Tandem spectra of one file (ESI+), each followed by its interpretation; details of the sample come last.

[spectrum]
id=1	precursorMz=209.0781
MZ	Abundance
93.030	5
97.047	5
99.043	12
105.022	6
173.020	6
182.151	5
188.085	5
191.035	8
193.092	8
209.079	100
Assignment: Tentative composition C9H14NaO4+. A better scan would help confirm this. tR 1.8 min.

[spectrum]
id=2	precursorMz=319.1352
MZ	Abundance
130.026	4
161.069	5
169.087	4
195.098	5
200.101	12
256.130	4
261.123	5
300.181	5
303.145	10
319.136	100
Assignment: Tentative composition C12H24NaO8+. A better scan would help confirm this. tR 1.8 min.

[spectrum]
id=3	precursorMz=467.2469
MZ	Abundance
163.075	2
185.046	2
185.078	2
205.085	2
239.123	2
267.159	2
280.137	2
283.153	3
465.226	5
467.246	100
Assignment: Tentative composition C19H40NaO11+. This ion alone may not settle the call. tR 2.3 min.

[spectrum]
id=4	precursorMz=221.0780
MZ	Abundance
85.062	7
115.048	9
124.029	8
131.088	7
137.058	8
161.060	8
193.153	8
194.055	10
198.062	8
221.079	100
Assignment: Tentative composition C10H14NaO4+. A better scan would help confirm this. tR 1.8 min.

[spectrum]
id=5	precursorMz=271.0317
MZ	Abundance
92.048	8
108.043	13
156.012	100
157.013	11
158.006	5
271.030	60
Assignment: [M+H]+ of C9H10N4O2S2; best candidate, uncertain: sulfamethizole, Cc1nnc(NS(=O)(=O)c2ccc(N)cc2)s1. A better scan would help confirm this. Confidence 0.54. tR 2.1 min.
Chance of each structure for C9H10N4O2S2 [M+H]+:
sulfamethizole, Cc1nnc(NS(=O)(=O)c2ccc(N)cc2)s1 (54%)
other (46%)
Peak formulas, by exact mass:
108.043: C4H4N4+•
156.012: C6H6NO2S+
271.030: C9H11N4O2S2+ (precursor)

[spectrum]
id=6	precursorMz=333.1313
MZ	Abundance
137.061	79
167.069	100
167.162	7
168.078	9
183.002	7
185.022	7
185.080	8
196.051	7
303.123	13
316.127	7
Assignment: Composition C18H21O6+; not identified further. A better scan would help confirm this. tR 1.8 min.

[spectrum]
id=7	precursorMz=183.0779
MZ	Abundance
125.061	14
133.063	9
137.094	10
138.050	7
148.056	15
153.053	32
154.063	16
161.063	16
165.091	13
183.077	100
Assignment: Tentative composition C6H16O4P+. A better scan would help confirm this. Some main peaks are unassigned, so the spectrum may be mixed. tR 2.0 min.

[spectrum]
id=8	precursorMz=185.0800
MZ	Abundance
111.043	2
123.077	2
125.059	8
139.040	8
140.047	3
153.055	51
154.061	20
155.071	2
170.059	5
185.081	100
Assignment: Likely 3,4,5-Trimethoxyphenol, COc1cc(O)cc(OC)c1OC or a close isomer (C9H12O4, [M+H]+). Likely class: Phenols. A better scan would help confirm this. Confidence 0.70. tR 1.9 min.
Chance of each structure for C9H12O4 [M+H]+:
3,4,5-Trimethoxyphenol, COc1cc(O)cc(OC)c1OC (21%)
2,4,5-trimethoxyphenol, COc1cc(OC)c(OC)cc1O (5%)
2,3,5-trimethoxyphenol, COc1cc(O)c(OC)c(OC)c1 (4%)
other (70%)
Peak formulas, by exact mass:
111.043: C6H7O2+
125.059: C7H9O2+
139.040: C7H7O3+
153.055: C8H9O3+
155.071: C8H11O3+
185.081: C9H13O4+ (precursor)

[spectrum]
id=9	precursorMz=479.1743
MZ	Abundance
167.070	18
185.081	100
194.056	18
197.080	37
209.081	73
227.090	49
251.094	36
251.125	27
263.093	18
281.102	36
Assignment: Likely Kelampayoside A, COc1cc(OC2OC(COC3OCC(O)(CO)C3O)C(O)C(O)C2O)cc(OC)c1OC or a close isomer (C20H30O13, [M+H]+). Likely class: Organooxygen compounds. Confidence 0.86. tR 1.9 min.
Chance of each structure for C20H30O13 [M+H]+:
Kelampayoside A, COc1cc(OC2OC(COC3OCC(O)(CO)C3O)C(O)C(O)C2O)cc(OC)c1OC (23%)
COc1cc(OC2OC(COC3OCC(O)C(O)C3O)C(O)C(O)C2O)cc(OC)c1OC (3%)
other (74%)
Peak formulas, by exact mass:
167.070: C9H11O3+
185.081: C9H13O4+
197.080: C10H13O4+
209.081: C11H13O4+
263.093: C14H15O5+
281.102: C14H17O6+

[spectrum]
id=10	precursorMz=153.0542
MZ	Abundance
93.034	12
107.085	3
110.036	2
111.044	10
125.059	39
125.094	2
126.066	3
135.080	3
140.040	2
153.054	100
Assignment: C8H9O3+; most likely C8H8O3 as [M+H]+. No structure assigned. A better scan would help confirm this. Confidence 0.81. tR 2.1 min.
Chance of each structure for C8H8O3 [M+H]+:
5-methoxy-4-oxocyclohexa-1,5-diene-1-carbaldehyde, COC1=CC(C=O)=CCC1=O (10%)
Vanillin, COc1cc(C=O)ccc1O (7%)
4-methoxy-3-methyl-5-methylidenecyclopent-3-ene-1,2-dione, C=C1C(=O)C(=O)C(C)=C1OC (5%)
other (78%)
Peak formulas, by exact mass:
93.034: C6H5O+
111.044: C6H7O2+
125.059: C7H9O2+
153.054: C8H9O3+ (precursor)

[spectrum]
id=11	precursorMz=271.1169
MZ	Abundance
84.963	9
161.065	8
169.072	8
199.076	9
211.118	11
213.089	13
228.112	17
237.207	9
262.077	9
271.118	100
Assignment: Losses from the precursor: HNCO to 228.112. Low-mass fragments fit 169.072 C6H9N4O2+. tR 1.7 min.

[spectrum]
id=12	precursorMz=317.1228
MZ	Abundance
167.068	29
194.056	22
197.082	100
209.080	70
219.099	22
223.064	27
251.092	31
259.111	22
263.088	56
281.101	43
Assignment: Tentative composition C14H21O8+. May be an in-source fragment. tR 1.9 min.

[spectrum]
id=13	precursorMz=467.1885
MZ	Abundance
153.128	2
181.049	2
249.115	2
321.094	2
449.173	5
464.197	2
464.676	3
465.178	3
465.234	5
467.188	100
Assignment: Tentative composition C21H32NaO10+. tR 2.3 min.

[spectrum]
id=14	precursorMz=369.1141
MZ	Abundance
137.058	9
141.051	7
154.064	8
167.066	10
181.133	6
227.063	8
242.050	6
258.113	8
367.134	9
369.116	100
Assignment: Tentative composition C15H22NaO9+. A better scan would help confirm this. tR 1.9 min.

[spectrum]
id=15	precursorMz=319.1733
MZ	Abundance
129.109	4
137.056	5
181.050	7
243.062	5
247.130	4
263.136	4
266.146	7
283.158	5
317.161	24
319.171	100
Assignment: Tentative composition C13H28NaO7+. This ion alone may not settle the call. tR 2.1 min.

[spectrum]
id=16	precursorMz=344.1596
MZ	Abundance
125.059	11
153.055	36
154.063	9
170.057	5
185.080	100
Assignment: Tentative composition C18H22N3O4+. Confidence 0.51. tR 1.8 min.
Peak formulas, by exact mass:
125.059: C7H9O2+
153.055: C8H9O3+

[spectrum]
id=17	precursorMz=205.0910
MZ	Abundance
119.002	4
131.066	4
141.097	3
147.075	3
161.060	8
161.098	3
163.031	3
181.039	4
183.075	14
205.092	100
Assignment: No annotation. tR 2.3 min.

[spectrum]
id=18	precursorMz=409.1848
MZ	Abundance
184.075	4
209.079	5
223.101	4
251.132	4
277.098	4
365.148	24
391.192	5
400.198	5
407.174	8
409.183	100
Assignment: Unknown. tR 2.1 min.

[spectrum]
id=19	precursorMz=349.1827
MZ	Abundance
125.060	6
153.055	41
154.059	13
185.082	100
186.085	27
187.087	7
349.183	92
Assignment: [M+Na]+ of C14H30O8; best candidate, uncertain: heptaethylene glycol, OCCOCCOCCOCCOCCOCCOCCO. Likely class: Organooxygen compounds. This ion alone may not settle the call. Confidence 0.54. tR 2.0 min.
Peak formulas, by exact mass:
125.060: C7H9O2+
153.055: C8H9O3+
185.082: C9H13O4+
349.183: C14H30NaO8+ (precursor)

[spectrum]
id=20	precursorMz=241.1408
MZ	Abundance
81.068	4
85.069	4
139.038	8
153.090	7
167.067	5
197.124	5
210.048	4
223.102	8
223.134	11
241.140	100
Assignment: Tentative composition C11H22NaO4+. A better scan would help confirm this. tR 2.1 min.

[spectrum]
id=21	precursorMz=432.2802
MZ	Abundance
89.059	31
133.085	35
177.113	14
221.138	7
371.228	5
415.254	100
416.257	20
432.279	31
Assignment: [M+NH4]+ of C18H38O10, probably Nonaethylene glycol, OCCOCCOCCOCCOCCOCCOCCOCCOCCO. Likely class: Organooxygen compounds. Confidence 0.87. tR 2.4 min.
Chance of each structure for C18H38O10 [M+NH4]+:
Nonaethylene glycol, OCCOCCOCCOCCOCCOCCOCCOCCOCCO (87%)
other (13%)
Peak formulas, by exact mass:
89.059: C4H9O2+ from *CCOCCO
133.085: C6H13O3+ from *CCOCCOCCO
221.138: C10H21O5+ from *CCOCCOCCOCCOCCO
371.228: C16H35O9+ from *OCCOCCOCCOCCOCCOCCOCCOCCO
415.254: C18H39O10+
432.279: C18H42NO10+ (precursor)

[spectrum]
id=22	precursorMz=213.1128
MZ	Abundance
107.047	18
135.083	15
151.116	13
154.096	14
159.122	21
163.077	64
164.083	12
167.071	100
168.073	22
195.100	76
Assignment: Losses from the precursor: C2H6O to 167.071. Low-mass fragments fit 167.071 C9H11O3+. tR 2.0 min.

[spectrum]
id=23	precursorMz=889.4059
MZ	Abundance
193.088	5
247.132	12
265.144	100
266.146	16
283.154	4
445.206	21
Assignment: Tentative composition C42H65O20+. Confidence 0.68. tR 2.3 min.
Peak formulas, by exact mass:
247.132: C15H19O3+
265.144: C15H21O4+
283.154: C15H23O5+
445.206: C21H33O10+

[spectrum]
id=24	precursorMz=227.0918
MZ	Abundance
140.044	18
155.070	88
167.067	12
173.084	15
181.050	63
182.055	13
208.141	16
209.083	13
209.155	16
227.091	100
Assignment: C11H15O5+; most likely C11H14O5 as [M+H]+. No structure assigned. Confidence 0.81. tR 2.1 min.
Chance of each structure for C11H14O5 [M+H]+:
COc1cc(C(=O)CCO)cc(OC)c1O (31%)
other (69%)
Peak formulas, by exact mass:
155.070: C8H11O3+
181.050: C9H9O4+
227.091: C11H15O5+ (precursor)

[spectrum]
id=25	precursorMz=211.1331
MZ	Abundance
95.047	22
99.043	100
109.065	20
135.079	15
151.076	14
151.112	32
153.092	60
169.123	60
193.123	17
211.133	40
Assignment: C12H19O3+; most likely C12H18O3 as [M+H]+. No structure assigned. Confidence 0.91. tR 2.0 min.
Peak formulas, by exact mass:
109.065: C7H9O+
151.076: C9H11O2+
151.112: C10H15O+
153.092: C9H13O2+
169.123: C10H17O2+
193.123: C12H17O2+
211.133: C12H19O3+ (precursor)

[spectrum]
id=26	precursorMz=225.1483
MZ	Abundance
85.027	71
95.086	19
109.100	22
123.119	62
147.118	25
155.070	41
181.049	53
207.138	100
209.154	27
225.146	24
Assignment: Composition C13H21O3+; not identified further. tR 2.1 min.

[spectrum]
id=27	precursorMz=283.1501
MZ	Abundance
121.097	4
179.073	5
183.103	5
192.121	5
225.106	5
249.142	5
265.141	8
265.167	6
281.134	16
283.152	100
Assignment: Tentative composition C13H24NaO5+. A better scan would help confirm this. tR 2.2 min.

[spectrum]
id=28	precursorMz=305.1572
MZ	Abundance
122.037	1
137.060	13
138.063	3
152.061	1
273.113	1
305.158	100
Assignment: [M+Na]+ of C12H26O7; best candidate, uncertain: Hexaethylene glycol, OCCOCCOCCOCCOCCOCCO. This ion alone may not settle the call. Confidence 0.54. tR 1.7 min.
Peak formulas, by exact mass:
137.060: C8H9O2+
305.158: C12H26NaO7+ (precursor)

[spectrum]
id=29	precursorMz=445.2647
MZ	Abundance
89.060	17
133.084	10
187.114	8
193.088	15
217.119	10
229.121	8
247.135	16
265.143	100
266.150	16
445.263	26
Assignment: Composition C19H41O11+; not identified further. A better scan would help confirm this. Some main peaks are unassigned, so the spectrum may be mixed. tR 2.3 min.

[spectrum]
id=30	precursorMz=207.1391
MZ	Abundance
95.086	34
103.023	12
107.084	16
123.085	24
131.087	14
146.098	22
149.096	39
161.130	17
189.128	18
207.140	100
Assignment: Losses from the precursor: H2O to 189.128. Low-mass fragments fit 95.086 C7H11+. tR 2.2 min.

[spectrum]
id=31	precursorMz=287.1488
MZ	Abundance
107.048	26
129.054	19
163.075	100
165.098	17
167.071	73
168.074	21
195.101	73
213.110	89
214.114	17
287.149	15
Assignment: Tentative composition C14H23O6+. A better scan would help confirm this. tR 2.3 min.

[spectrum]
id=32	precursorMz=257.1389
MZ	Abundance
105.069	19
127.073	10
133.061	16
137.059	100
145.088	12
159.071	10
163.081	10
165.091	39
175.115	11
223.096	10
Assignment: Tentative composition C13H21O5+. Confidence 0.70. tR 2.1 min.
Peak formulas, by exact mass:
105.069: C8H9+
137.059: C8H9O2+
165.091: C10H13O2+
223.096: C12H15O4+

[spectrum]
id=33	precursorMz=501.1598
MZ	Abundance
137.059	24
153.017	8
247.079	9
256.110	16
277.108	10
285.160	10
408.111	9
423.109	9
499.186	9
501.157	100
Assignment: Tentative composition C20H30NaO13+. A better scan would help confirm this. tR 1.7 min.

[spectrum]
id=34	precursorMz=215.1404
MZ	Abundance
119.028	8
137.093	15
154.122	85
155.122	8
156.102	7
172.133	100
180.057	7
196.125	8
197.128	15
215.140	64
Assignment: Losses from the precursor: C6H6 to 137.093. Low-mass fragments fit 172.133 C9H18NO2+, 156.102 C8H14NO2+. tR 2.4 min.
